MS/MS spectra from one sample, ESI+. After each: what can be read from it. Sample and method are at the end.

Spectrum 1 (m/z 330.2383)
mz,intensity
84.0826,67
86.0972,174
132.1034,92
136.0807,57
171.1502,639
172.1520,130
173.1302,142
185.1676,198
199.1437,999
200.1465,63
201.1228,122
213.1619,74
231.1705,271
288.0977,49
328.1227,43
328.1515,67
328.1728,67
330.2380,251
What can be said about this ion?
Likely formula C16H31N3O4 ([M+H]+, ion C16H32N3O4+). A better scan would help confirm this. Estimated probability 0.72. RT = 124 s.
Peaks: 86.0972 C5H12N+; 171.1502 C9H19N2O+; 199.1437 C10H19N2O2+; 201.1228 C9H17N2O3+; 231.1705 C11H23N2O3+; 330.2380 C16H32N3O4+ precursor

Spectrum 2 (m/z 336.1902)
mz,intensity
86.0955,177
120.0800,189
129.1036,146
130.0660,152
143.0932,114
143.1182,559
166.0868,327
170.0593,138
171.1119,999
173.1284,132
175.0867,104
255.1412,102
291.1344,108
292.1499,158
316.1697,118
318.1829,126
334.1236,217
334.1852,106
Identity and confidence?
Ion formula probably C17H26N3O4+. A better scan would help confirm this. Estimated probability 0.70. RT = 124 s.
Peaks: 86.0955 C5H12N+; 120.0800 C8H10N+; 130.0660 C9H8N+; 143.1182 C7H15N2O+; 166.0868 C9H12NO2+; 170.0593 C11H8NO+; 171.1119 C8H15N2O2+; 173.1284 C8H17N2O2+; 175.0867 C10H11N2O+; 291.1344 C15H19N2O4+; 318.1829 C17H24N3O3+
Possible structures for C17H25N3O4 [M+H]+ (probability): 13% Gly-Leu-Phe, CC(C)CC(NC(=O)CN)C(=O)NC(Cc1ccccc1)C(=O)O; 4% Gly-Ile-Phe, CCC(C)C(NC(=O)CN)C(=O)NC(Cc1ccccc1)C(=O)O; 83% not listed

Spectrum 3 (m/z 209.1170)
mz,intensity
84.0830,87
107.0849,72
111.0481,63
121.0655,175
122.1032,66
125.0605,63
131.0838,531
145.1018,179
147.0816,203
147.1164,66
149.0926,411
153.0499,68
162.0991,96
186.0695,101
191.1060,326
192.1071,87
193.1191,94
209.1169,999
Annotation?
Likely formula C12H16O3 ([M+H]+, ion C12H17O3+). RT = 125 s

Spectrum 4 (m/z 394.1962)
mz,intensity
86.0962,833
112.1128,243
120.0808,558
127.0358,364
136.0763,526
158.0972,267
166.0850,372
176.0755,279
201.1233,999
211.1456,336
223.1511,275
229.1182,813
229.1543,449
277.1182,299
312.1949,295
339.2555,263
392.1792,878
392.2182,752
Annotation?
Small ions: 158.0972 C11H12N+, 120.0808 C8H10N+, 112.1128 C7H14N+, 86.0962 C5H12N+. Often a marker: 120.0808 (phenylalanine immonium), 86.0962 (leucine or isoleucine immonium); isomers are possible. RT = 126 s

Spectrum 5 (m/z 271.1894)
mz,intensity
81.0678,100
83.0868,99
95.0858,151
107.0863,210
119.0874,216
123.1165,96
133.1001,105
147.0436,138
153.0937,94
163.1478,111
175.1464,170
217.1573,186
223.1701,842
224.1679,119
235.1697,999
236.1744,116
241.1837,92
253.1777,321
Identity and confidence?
Likely formula C15H26O4 ([M+H]+, ion C15H27O4+). Estimated probability 0.79. RT = 127 s.
Peaks: 83.0868 C6H11+; 95.0858 C7H11+; 107.0863 C8H11+; 123.1165 C9H15+; 133.1001 C10H13+; 163.1478 C12H19+; 217.1573 C15H21O+; 223.1701 C14H23O2+; 235.1697 C15H23O2+

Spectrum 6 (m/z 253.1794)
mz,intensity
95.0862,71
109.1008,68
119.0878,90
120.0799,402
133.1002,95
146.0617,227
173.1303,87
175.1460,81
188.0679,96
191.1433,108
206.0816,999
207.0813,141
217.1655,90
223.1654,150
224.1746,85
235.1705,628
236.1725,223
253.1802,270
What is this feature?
Small ions: 109.1008 C8H13+, 95.0862 C7H11+. RT = 128 s

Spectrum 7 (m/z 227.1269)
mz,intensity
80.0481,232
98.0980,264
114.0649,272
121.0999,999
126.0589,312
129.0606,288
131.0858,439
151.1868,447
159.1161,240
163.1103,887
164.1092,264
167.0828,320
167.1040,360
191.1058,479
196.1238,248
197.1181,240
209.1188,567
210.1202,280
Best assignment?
Ion formula probably C12H19O4+. RT = 129 s

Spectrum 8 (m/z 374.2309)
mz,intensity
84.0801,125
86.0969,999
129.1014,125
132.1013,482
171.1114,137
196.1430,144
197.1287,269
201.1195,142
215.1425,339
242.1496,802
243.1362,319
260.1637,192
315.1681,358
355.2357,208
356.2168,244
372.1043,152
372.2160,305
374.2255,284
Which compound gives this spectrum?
Small ions: 86.0969 C5H12N+, 84.0801 C5H10N+. Often a marker: 86.0969 (leucine or isoleucine immonium); isomers are possible. RT = 132 s

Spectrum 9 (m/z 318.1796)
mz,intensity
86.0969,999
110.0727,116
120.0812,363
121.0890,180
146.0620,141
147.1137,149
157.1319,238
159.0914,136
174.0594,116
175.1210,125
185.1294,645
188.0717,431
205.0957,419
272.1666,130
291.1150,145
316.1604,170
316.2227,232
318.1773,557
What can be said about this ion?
Small ions: 159.0914 C10H11N2+, 120.0812 C8H10N+, 86.0969 C5H12N+. Often a marker: 120.0812 (phenylalanine immonium), 86.0969 (leucine or isoleucine immonium); isomers are possible. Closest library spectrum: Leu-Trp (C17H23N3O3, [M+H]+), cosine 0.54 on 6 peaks; too weak to name it. RT = 132 s

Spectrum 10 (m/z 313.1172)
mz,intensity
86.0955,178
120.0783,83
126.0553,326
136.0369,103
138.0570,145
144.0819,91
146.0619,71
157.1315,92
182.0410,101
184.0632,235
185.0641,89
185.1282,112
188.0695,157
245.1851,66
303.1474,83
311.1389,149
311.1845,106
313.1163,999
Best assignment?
Ion formula probably C17H17N2O4+. A better scan would help confirm this. RT = 132 s

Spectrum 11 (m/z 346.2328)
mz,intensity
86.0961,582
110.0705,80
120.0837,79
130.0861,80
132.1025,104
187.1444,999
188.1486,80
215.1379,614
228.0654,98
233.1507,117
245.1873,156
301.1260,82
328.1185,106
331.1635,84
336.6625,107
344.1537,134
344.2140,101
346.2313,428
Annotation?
Likely formula C16H31N3O5 ([M+H]+, ion C16H32N3O5+). Class: Polypeptides. A better scan would help confirm this. Estimated probability 0.92. RT = 133 s.
Peaks: 86.0961 C5H12N+; 110.0705 C5H8N3+; 130.0861 C6H12NO2+; 132.1025 C6H14NO2+; 187.1444 C9H19N2O2+; 215.1379 C10H19N2O3+; 233.1507 C10H21N2O4+; 245.1873 C12H25N2O3+; 346.2313 C16H32N3O5+ precursor

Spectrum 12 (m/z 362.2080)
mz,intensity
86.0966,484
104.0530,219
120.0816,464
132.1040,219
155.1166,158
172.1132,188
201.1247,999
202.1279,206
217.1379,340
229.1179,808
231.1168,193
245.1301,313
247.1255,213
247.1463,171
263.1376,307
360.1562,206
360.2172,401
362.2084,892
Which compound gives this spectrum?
Likely formula C19H27N3O4 ([M+H]+, ion C19H28N3O4+). A better scan would help confirm this. Estimated probability 0.74. RT = 133 s.
Peaks: 86.0966 C5H12N+; 120.0816 C8H10N+; 172.1132 C12H14N+; 201.1247 C9H17N2O3+; 229.1179 C10H17N2O4+; 231.1168 C18H15+; 245.1301 C14H17N2O2+; 263.1376 C14H19N2O3+; 362.2084 C19H28N3O4+ precursor
Possible structures for C19H27N3O4 [M+H]+ (probability): 21% Val-Phe-Pro, CC(C)C(N)C(=O)NC(Cc1ccccc1)C(=O)N1CCCC1C(=O)O; 9% Phe-Val-Pro, CC(C)C(NC(=O)C(N)Cc1ccccc1)C(=O)N1CCCC1C(=O)O; 3% CCCC(N)C(=O)NC(Cc1ccccc1)C(=O)N1CCCC1C(=O)O (in silico); 67% not listed

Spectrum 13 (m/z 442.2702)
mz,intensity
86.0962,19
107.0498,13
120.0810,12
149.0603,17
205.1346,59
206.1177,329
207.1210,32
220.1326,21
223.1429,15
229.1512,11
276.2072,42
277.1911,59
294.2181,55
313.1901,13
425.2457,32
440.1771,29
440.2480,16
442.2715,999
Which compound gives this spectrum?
Likely formula C25H35N3O4 ([M+H]+, ion C25H36N3O4+). Class: Phenols. Estimated probability 0.85. RT = 134 s.
Peaks: 86.0962 C5H12N+; 149.0603 C9H9O2+; 205.1346 C12H17N2O+; 206.1177 C12H16NO2+; 220.1326 C13H18NO2+; 223.1429 C12H19N2O2+; 276.2072 C16H26N3O+; 277.1911 C16H25N2O2+; 294.2181 C16H28N3O2+; 313.1901 C19H25N2O2+; 425.2457 C25H33N2O4+; 442.2715 C25H36N3O4+ precursor
Possible structures for C25H35N3O4 [M+H]+ (probability): 11% NCCCCN(CCCNC(=O)CCc1ccc(O)cc1)C(=O)CCc1ccc(O)cc1 (in silico); 5% O=C(CCc1ccc(O)cc1)NCCCCNCCCNC(=O)CCc1ccc(O)cc1 (in silico); 84% not listed

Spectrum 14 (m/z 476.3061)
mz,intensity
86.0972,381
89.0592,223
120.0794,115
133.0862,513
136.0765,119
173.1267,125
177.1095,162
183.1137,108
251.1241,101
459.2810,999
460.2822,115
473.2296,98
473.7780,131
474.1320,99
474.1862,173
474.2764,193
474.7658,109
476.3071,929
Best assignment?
Ion formula probably C20H46NO11+. Estimated probability 0.73. RT = 136 s.
Peaks: 89.0592 C4H9O2+; 133.0862 C6H13O3+; 459.2810 C20H43O11+; 476.3071 C20H46NO11+ precursor

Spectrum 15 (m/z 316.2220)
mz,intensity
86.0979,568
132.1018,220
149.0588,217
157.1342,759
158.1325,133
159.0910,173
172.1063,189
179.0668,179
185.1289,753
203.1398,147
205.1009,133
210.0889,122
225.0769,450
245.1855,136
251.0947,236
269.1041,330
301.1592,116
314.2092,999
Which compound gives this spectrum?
The ion is C15H30N3O4+. A better scan would help confirm this. RT = 137 s

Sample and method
Organism or sample type: Mus musculus
Mass spectrometer: maXis
Material: cecum
Study: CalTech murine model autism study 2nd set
